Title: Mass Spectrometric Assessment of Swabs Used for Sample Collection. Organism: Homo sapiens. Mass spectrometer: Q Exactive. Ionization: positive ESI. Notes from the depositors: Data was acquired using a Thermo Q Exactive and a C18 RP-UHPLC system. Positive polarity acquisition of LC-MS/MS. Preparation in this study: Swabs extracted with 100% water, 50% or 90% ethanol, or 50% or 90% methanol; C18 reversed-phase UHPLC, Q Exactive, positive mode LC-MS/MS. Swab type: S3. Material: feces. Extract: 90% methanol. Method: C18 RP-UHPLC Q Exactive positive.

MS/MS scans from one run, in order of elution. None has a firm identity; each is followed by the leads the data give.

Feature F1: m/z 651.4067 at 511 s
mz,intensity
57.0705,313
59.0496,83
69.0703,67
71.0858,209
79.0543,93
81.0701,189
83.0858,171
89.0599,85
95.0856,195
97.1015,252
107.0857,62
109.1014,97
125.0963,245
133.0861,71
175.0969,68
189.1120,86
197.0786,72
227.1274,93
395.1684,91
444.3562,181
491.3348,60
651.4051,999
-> Fragments with one fitting formula: 109.1014 C8H13+, 97.1015 C7H13+, 95.0856 C7H11+, 83.0858 C6H11+, 81.0701 C6H9+, 79.0543 C6H7+, 71.0858 C5H11+, 57.0705 C4H9+. Formula candidates: C34H60NaO10+ (100% of fragment height).

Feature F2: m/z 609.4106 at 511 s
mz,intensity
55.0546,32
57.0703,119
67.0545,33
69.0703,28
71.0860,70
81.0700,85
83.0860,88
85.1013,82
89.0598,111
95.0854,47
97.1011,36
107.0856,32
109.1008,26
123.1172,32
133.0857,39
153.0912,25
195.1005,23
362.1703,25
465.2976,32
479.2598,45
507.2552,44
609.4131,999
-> Fragments with one fitting formula: 97.1011 C7H13+, 95.0854 C7H11+, 89.0598 C4H9O2+, 85.1013 C6H13+, 83.0860 C6H11+, 81.0700 C6H9+, 71.0860 C5H11+, 57.0703 C4H9+. Possible markers: 89.0598 (polyethylene glycol unit). Formula candidates: C33H57N2O8+ (90% of fragment height).

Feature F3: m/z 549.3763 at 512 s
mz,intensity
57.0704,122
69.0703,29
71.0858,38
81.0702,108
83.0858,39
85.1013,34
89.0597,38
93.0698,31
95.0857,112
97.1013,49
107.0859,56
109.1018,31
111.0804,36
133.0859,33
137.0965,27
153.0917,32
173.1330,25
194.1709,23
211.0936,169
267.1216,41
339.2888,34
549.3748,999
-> Ion formula probably C30H54NaO7+.

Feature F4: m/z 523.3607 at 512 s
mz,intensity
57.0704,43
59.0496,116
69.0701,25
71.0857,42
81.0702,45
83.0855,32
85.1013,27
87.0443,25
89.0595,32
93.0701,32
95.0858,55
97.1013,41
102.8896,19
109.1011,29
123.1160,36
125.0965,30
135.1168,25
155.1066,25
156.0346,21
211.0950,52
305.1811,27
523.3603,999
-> Assigned ions: 211.0950 C9H16NaO4+, 95.0858 C7H11+, 59.0496 C3H7O+. Ion formula probably C28H52NaO7+.

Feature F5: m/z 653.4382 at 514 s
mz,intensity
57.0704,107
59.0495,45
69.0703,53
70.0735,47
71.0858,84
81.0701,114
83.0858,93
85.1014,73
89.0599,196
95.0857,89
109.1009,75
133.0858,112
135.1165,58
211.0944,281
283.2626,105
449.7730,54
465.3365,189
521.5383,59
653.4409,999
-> Fragments with one fitting formula: 109.1009 C8H13+, 95.0857 C7H11+, 89.0599 C4H9O2+, 85.1014 C6H13+, 83.0858 C6H11+, 81.0701 C6H9+, 71.0858 C5H11+, 57.0704 C4H9+. Possible markers: 89.0599 (polyethylene glycol unit).

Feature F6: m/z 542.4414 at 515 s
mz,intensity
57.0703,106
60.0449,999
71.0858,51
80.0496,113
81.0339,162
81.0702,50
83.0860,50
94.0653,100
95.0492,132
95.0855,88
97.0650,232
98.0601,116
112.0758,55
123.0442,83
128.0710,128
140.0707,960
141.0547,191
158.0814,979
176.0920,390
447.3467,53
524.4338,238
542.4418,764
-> Ion formula probably C31H60NO6+. A better scan would help confirm this. Confidence 0.76.

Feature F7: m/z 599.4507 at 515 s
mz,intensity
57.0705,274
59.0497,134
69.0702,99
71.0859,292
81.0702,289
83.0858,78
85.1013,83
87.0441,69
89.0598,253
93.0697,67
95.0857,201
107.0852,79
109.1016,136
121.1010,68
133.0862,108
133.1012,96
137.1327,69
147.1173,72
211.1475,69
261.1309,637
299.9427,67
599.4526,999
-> Fragments with one fitting formula: 109.1016 C8H13+, 95.0857 C7H11+, 89.0598 C4H9O2+, 81.0702 C6H9+, 71.0859 C5H11+, 69.0702 C5H9+, 59.0497 C3H7O+, 57.0705 C4H9+. Possible markers: 89.0598 (polyethylene glycol unit).

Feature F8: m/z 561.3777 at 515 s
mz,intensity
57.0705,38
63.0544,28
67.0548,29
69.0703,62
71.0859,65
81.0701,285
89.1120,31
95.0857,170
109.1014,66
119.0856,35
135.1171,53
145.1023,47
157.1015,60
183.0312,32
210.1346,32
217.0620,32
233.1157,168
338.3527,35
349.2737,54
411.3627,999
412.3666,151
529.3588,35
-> Fragment formulas: 411.3627 C29H47O+, 95.0857 C7H11+, 81.0701 C6H9+. Ion formula probably C33H53O7+. Confidence 0.54.
Ranked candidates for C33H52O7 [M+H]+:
0.13 CCC(CCC(C)C1CCC2C3C(=O)C=C4CC(OC(=O)C(O)C(O)C(=O)O)CCC4(C)C3CCC12C)C(C)C (in silico)
0.87 not listed
